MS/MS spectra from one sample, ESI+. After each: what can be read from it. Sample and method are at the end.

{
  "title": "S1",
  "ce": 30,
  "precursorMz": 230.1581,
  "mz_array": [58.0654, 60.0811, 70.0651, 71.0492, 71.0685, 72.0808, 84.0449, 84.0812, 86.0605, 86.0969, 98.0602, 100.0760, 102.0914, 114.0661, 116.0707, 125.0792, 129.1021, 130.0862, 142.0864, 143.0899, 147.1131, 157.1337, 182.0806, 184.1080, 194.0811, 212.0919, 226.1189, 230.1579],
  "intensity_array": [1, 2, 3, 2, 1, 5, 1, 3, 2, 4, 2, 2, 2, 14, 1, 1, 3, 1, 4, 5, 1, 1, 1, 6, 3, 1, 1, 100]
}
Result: Composition C11H21N2O3+; not identified further. Likely class: Carboxylic acids and derivatives. What was isolated is the M+1 isotope of that ion. Confidence 0.97. The spectrum may be mixed. tR 1.5 min.

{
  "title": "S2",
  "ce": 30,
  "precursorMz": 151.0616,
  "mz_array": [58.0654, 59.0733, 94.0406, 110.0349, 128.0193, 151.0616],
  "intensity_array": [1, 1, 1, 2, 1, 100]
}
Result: Tentative composition C6H7N4O+. tR 1.6 min.

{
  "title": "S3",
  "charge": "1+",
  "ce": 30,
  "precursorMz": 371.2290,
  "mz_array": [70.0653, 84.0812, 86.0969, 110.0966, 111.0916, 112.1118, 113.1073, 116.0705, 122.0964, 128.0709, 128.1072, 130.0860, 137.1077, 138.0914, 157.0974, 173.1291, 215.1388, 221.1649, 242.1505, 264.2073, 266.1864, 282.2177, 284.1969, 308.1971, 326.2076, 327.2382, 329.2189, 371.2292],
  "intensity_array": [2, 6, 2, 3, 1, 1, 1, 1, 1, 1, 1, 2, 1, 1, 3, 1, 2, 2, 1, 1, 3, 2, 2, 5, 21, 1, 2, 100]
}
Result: Ion C17H31N4O5+, likely [M+H]+ of C17H30N4O5; structure open. Likely class: Carboxylic acids and derivatives. Confidence 0.78. tR 1.7 min.
Peak formulas, by exact mass: m/z 371.2292 precursor; m/z 329.2189 C15H29N4O4+ loss of C2H2O; m/z 326.2076 C16H28N3O4+ loss of CH3NO; m/z 308.1971 C16H26N3O3+ loss of CH5NO2; m/z 284.1969 C14H26N3O3+ loss of C3H5NO2; m/z 282.2177 C15H28N3O2+ loss of C2H3NO3; m/z 266.1864 C14H24N3O2+ loss of C3H7NO3; m/z 264.2073 C15H26N3O+ loss of C2H5NO4; m/z 242.1505 C11H20N3O3+ loss of C6H11NO2; m/z 221.1649 C13H21N2O+ loss of C4H10N2O4; m/z 215.1388 C10H19N2O3+ loss of C7H12N2O2; m/z 173.1291 C8H17N2O2+ loss of C9H14N2O3; m/z 157.0974 C7H13N2O2+; m/z 137.1077 C8H13N2+; m/z 130.0860 C6H12NO2+; m/z 128.1072 C7H14NO+; m/z 128.0709 C6H10NO2+; m/z 116.0705 C5H10NO2+; m/z 112.1118 C7H14N+; m/z 111.0916 C6H11N2+; m/z 110.0966 C7H12N+; m/z 86.0969 C5H12N+; m/z 84.0812 C5H10N+; m/z 70.0653 C4H8N+

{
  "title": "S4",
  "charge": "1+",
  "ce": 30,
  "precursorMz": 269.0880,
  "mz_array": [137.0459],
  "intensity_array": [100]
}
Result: Composition C10H13N4O5+; not identified further. This scan alone may not settle the call. Confidence 0.98. tR 1.6 min.
Possible structures for C10H12N4O5 [M+H]+ (probability): Inosine, O=c1nc[nH]c2c1ncn2C1OC(CO)C(O)C1O, p=0.14; Allopurinol riboside, OCC1OC(n2ncc3c(O)ncnc32)C(O)C1O, p=0.07; something else, p=0.79
Peak formulas, by exact mass: m/z 137.0459 C5H5N4O+ loss of C5H8O4

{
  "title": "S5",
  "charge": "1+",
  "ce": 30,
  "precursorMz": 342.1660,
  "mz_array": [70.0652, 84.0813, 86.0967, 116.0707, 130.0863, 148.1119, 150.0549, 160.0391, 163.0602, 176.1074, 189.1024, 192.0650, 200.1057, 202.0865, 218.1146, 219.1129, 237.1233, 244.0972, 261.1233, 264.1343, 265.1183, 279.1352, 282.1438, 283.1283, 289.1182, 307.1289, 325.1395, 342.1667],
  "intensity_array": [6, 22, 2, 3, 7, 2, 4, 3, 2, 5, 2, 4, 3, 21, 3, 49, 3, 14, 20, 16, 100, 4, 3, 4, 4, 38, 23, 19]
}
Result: Tentative composition C15H24N3O6+. This spectrum alone may not be enough to confirm it. Confidence 0.75. tR 1.8 min.
Peak formulas, by exact mass: m/z 342.1667 precursor; m/z 325.1395 C15H21N2O6+ loss of NH3; m/z 307.1289 C15H19N2O5+ loss of H2O + NH3; m/z 265.1183 C13H17N2O4+ loss of C2H7NO2; m/z 264.1343 C13H18N3O3+ loss of C2H6O3; m/z 261.1233 C14H17N2O3+ loss of CH7NO3; m/z 244.0972 C14H14NO3+ loss of CH10N2O3; m/z 219.1129 C12H15N2O2+ loss of C3H9NO4; m/z 202.0865 C12H12NO2+ loss of C3H12N2O4; m/z 176.1074 C11H14NO+ loss of C4H10N2O5; m/z 150.0549 C8H8NO2+ loss of C7H16N2O4; m/z 130.0863 C6H12NO2+; m/z 84.0813 C5H10N+; m/z 70.0652 C4H8N+

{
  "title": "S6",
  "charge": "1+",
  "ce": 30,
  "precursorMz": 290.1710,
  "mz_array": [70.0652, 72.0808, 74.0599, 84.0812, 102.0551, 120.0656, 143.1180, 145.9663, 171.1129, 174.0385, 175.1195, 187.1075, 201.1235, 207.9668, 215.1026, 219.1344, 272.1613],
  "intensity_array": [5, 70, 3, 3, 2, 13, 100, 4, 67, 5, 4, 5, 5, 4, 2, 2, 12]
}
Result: [M+H]+ of C12H23N3O5; a weak lead is Val-Ala-Thr, CC(NC(=O)C(N)C(C)C)C(=O)NC(C(=O)O)C(C)O or something close to it. Confidence 0.56. tR 1.7 min.
Possible structures for C12H23N3O5 [M+H]+ (probability): Val-Ala-Thr, CC(NC(=O)C(N)C(C)C)C(=O)NC(C(=O)O)C(C)O, p=0.56; Ala-Val-Thr, CC(N)C(=O)NC(C(=O)NC(C(=O)O)C(C)O)C(C)C, p=0.03; something else, p=0.41
Peak formulas, by exact mass: m/z 272.1613 C12H22N3O4+ loss of H2O; m/z 201.1235 C9H17N2O3+ loss of C3H7NO2; m/z 187.1075 C8H15N2O3+ loss of C4H9NO2; m/z 171.1129 C8H15N2O2+ loss of C4H9NO3; m/z 143.1180 C7H15N2O+ loss of C5H9NO4; m/z 120.0656 C4H10NO3+ loss of C8H14N2O2; m/z 72.0808 C4H10N+; m/z 70.0652 C4H8N+

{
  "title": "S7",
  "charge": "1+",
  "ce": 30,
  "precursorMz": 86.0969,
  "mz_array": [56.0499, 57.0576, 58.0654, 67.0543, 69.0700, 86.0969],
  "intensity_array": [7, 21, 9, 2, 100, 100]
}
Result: Ion C5H12N+, likely [M+H]+ of C5H11N; structure open. Confidence 0.82. tR 1.7 min.
Peak formulas, by exact mass: m/z 86.0969 precursor; m/z 69.0700 C5H9+ loss of NH3; m/z 58.0654 C3H8N+ loss of C2H4; m/z 56.0499 C3H6N+ loss of C2H6

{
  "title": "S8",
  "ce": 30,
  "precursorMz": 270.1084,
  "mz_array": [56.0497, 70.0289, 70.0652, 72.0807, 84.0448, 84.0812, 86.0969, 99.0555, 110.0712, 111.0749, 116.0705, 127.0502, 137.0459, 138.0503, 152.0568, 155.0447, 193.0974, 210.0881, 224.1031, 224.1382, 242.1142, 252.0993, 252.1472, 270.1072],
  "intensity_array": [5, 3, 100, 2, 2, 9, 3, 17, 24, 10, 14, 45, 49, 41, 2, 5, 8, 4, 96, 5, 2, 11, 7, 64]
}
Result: Ion C11H16N3O5+, likely [M+H]+ of C11H15N3O5; structure open. Confidence 0.85. tR 1.6 min.
Peak formulas, by exact mass: m/z 270.1072 precursor; m/z 224.1031 C10H14N3O3+ loss of CH2O2; m/z 210.0881 C9H12N3O3+ loss of C2H4O2; m/z 193.0974 C10H13N2O2+ loss of CH3NO3; m/z 155.0447 C6H7N2O3+ loss of C5H9NO2; m/z 127.0502 C5H7N2O2+ loss of C6H9NO3; m/z 116.0705 C5H10NO2+ loss of C6H6N2O3; m/z 110.0712 C5H8N3+ loss of C6H8O5; m/z 99.0555 C4H7N2O+ loss of C7H9NO4; m/z 84.0812 C5H10N+ loss of C6H6N2O5; m/z 70.0652 C4H8N+; m/z 56.0497 C3H6N+

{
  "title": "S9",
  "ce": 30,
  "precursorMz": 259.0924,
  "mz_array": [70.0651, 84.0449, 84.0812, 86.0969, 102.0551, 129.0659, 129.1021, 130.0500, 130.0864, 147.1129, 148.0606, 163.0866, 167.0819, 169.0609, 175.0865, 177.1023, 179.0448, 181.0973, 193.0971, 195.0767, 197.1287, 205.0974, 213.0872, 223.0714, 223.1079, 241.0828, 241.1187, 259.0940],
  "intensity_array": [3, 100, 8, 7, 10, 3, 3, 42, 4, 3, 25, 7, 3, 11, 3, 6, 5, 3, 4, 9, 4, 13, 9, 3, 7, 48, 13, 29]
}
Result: [M+H-H2O]+ of C10H16N2O7; a weak lead is Glu-glu, NC(CCC(=O)O)C(=O)NC(CCC(=O)O)C(=O)O or something close to it. Confidence 0.51. tR 1.5 min.
Possible structures (probability): Glu-glu, NC(CCC(=O)O)C(=O)NC(CCC(=O)O)C(=O)O as [M+H-H2O]+, p=0.51; PyroGlu-Glu, O=C(O)CCC(NC(=O)C1CCC(=O)N1)C(=O)O as [M+H]+, p=0.17; .gamma.-Glutamyl-L-glutamic Acid, NC(CCC(=O)NC(CCC(=O)O)C(=O)O)C(=O)O as [M+H-H2O]+, p=0.08; something else, p=0.24
Peak formulas, by exact mass: m/z 259.0940 precursor; m/z 241.0828 C10H13N2O5+ loss of H2O; m/z 213.0872 C9H13N2O4+ loss of CH2O2; m/z 195.0767 C9H11N2O3+ loss of CH2O2 + H2O; m/z 179.0448 C8H7N2O3+ loss of C2H8O3; m/z 169.0609 C7H9N2O3+ loss of C3H6O3; m/z 163.0866 C9H11N2O+ loss of CH4O5; m/z 148.0606 C5H10NO4+ loss of C5H5NO2; m/z 130.0500 C5H8NO3+ loss of C5H7NO3; m/z 102.0551 C4H8NO2+ loss of C6H7NO4; m/z 86.0969 C5H12N+ loss of C5H3NO6; m/z 84.0812 C5H10N+ loss of C5H5NO6; m/z 84.0449 C4H6NO+ loss of C6H9NO5

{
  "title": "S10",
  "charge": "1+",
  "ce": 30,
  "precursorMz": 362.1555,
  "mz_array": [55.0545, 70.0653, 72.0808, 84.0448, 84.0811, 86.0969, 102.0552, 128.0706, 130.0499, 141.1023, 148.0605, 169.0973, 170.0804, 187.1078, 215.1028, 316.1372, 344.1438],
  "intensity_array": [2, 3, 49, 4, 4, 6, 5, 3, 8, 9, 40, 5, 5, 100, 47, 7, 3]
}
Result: [M+H]+ of C14H23N3O8; a weak lead is Asp-Val-Glu, CC(C)C(NC(=O)C(N)CC(=O)O)C(=O)NC(CCC(=O)O)C(=O)O or something close to it. Likely class: Polypeptides. Confidence 0.52. tR 1.9 min.
Possible structures for C14H23N3O8 [M+H]+ (probability): Asp-Val-Glu, CC(C)C(NC(=O)C(N)CC(=O)O)C(=O)NC(CCC(=O)O)C(=O)O, p=0.42; Val-Asp-Glu, CC(C)C(N)C(=O)NC(CC(=O)O)C(=O)NC(CCC(=O)O)C(=O)O, p=0.07; something else, p=0.51
Peak formulas, by exact mass: m/z 215.1028 C9H15N2O4+ loss of C5H9NO4; m/z 187.1078 C8H15N2O3+ loss of C6H9NO5; m/z 170.0804 C8H12NO3+ loss of C6H12N2O5; m/z 169.0973 C8H13N2O2+ loss of C6H11NO6; m/z 148.0605 C5H10NO4+; m/z 141.1023 C7H13N2O+; m/z 130.0499 C5H8NO3+; m/z 102.0552 C4H8NO2+; m/z 86.0969 C5H12N+; m/z 84.0811 C5H10N+; m/z 84.0448 C4H6NO+; m/z 72.0808 C4H10N+

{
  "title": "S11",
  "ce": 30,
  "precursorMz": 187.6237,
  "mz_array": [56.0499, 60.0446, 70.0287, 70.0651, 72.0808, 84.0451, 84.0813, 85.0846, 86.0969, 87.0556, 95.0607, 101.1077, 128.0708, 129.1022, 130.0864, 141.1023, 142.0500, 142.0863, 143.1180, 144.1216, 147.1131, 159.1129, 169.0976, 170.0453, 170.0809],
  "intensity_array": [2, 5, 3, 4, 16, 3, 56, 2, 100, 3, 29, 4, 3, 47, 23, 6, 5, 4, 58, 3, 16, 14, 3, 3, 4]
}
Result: No formula scored well. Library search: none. tR 1.7 min.

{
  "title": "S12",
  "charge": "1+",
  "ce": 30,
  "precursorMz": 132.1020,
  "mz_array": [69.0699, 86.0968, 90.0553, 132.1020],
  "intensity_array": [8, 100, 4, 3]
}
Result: [M+H]+ of C6H13NO2; a weak lead is Leucine, CC(C)CC(N)C(=O)O or something close to it. Confidence 0.55. tR 1.7 min.
Possible structures for C6H13NO2 [M+H]+ (probability): Leucine, CC(C)CC(N)C(=O)O, p=0.27; Isoleucine, CCC(C)C(N)C(=O)O, p=0.10; something else, p=0.63
Peak formulas, by exact mass: m/z 132.1020 precursor; m/z 90.0553 C3H8NO2+ loss of C3H6; m/z 86.0968 C5H12N+ loss of CH2O2; m/z 69.0699 C5H9+ loss of CH5NO2

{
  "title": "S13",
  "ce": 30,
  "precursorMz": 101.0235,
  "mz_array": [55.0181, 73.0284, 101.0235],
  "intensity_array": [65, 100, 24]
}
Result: Composition C4H5O3+; not identified further. Confidence 1.00. tR 1.6 min.
Possible structures (probability): Succinic acid, O=C(O)CCC(=O)O as [M+H-H2O]+, p=0.30; Succinic anhydride, O=C1CCC(=O)O1 as [M+H]+, p=0.06; something else, p=0.64
Peak formulas, by exact mass: m/z 101.0235 precursor; m/z 73.0284 C3H5O2+ loss of CO; m/z 55.0181 C3H3O+ loss of CH2O2

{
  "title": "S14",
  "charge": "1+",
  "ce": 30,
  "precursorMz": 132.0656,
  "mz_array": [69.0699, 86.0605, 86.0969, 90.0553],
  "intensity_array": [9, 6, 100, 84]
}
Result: Ion C5H10NO3+, likely [M+H]+ of C5H9NO3; structure open. Some main peaks are unassigned, so the spectrum may be mixed. tR 1.7 min.

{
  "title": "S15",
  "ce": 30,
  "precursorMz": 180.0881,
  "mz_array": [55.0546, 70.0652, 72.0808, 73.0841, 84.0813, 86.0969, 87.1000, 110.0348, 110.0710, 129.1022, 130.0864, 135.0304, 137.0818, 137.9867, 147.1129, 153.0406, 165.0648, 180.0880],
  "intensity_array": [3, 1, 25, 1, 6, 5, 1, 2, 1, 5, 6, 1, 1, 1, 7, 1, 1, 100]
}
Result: Tentative composition C7H10N5O+. This spectrum alone may not be enough to confirm it. tR 1.8 min.

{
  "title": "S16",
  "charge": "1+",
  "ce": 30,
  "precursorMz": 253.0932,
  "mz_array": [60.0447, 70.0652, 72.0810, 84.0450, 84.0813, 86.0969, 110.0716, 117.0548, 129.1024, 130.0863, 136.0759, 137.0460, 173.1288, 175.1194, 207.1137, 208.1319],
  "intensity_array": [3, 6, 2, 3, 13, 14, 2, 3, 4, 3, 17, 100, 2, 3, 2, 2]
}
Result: [M+H]+ of C10H12N4O4; a weak lead is Deoxyinosine, O=c1[nH]cnc2c1ncn2C1CC(O)C(CO)O1 or something close to it. Confidence 0.65. tR 1.7 min.
Possible structures for C10H12N4O4 [M+H]+ (probability): Deoxyinosine, O=c1[nH]cnc2c1ncn2C1CC(O)C(CO)O1, p=0.25; something else, p=0.75
Peak formulas, by exact mass: m/z 137.0460 C5H5N4O+ loss of C5H8O3; m/z 136.0759 C8H10NO+ loss of C2H3N3O3; m/z 84.0813 C5H10N+ loss of C5H3N3O4; m/z 70.0652 C4H8N+ loss of C6H5N3O4

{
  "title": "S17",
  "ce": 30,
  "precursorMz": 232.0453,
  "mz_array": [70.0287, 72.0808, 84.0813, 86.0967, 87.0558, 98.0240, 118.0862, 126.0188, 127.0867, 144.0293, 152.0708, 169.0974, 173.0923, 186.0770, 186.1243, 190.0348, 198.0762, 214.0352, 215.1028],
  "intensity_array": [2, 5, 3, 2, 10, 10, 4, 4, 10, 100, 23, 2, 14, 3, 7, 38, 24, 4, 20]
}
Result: Ion C8H10NO7+, likely [M+H]+ of C8H9NO7; structure open. Confidence 0.81. The spectrum may be mixed. tR 1.7 min.
Peak formulas, by exact mass: m/z 214.0352 C8H8NO6+ loss of H2O; m/z 190.0348 C6H8NO6+ loss of C2H2O; m/z 144.0293 C5H6NO4+ loss of C3H4O3; m/z 98.0240 C4H4NO2+ loss of C4H6O5

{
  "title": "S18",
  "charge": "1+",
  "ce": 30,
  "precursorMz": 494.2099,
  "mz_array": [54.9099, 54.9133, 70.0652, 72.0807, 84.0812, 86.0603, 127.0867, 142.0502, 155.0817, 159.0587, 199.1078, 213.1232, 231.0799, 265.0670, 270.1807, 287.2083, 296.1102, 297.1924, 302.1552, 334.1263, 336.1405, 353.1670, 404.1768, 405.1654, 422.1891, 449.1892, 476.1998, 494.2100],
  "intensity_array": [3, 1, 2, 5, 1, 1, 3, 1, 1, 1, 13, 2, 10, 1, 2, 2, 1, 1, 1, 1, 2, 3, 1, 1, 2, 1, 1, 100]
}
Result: Low-mass fragments fit 155.0817 C7H11N2O2+, 142.0502 C6H8NO3+, 127.0867 C6H11N2O+, 86.0603 C4H8NO+, 84.0812 C5H10N+, 72.0807 C4H10N+, 70.0652 C4H8N+. No formula scored well. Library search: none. tR 1.9 min.

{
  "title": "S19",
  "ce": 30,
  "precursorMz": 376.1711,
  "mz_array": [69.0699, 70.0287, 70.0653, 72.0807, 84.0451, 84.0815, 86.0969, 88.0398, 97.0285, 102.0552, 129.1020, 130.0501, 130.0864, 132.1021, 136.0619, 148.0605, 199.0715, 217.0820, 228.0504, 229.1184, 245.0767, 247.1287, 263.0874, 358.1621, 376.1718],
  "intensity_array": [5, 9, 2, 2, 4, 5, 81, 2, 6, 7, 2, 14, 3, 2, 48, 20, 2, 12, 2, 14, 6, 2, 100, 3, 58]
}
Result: [M+H]+ of C15H25N3O8; a weak lead is Ile-Asp-Glu, CCC(C)C(N)C(=O)NC(CC(=O)O)C(=O)NC(CCC(=O)O)C(=O)O or something close to it. Confidence 0.52. tR 1.9 min.
Possible structures for C15H25N3O8 [M+H]+ (probability): Ile-Asp-Glu, CCC(C)C(N)C(=O)NC(CC(=O)O)C(=O)NC(CCC(=O)O)C(=O)O, p=0.38; Leu-Asp-Glu, CC(C)CC(N)C(=O)NC(CC(=O)O)C(=O)NC(CCC(=O)O)C(=O)O, p=0.05; something else, p=0.57
Peak formulas, by exact mass: m/z 376.1718 precursor; m/z 263.0874 C9H15N2O7+ loss of C6H11NO; m/z 245.0767 C9H13N2O6+ loss of C6H13NO2; m/z 229.1184 C10H17N2O4+ loss of C5H9NO4; m/z 217.0820 C8H13N2O5+ loss of C7H13NO3; m/z 148.0605 C5H10NO4+; m/z 130.0501 C5H8NO3+; m/z 102.0552 C4H8NO2+; m/z 97.0285 C5H5O2+; m/z 86.0969 C5H12N+; m/z 84.0815 C5H10N+; m/z 70.0287 C3H4NO+; m/z 69.0699 C5H9+

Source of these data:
Instrument: Thermo Q Exactive Orbitrap
This injection: run type: pooled QC; chromatography: Reversed phase; Thermo Hypersil GOLD aQ (100 x 2.1mm,1.9um); material: Feces
Study: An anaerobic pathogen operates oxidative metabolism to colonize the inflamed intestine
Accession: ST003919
